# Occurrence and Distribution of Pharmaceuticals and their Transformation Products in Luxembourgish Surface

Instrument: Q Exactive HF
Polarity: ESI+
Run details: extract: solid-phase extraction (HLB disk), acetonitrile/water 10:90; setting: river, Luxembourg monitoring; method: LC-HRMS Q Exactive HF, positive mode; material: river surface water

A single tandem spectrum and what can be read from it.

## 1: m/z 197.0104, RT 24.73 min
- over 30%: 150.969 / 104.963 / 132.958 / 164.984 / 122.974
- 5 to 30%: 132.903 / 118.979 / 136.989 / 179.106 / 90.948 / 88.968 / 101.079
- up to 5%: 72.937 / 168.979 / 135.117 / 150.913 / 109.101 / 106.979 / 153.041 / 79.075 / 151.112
Likely inorganic or metal-containing ion. Confidence 0.80.
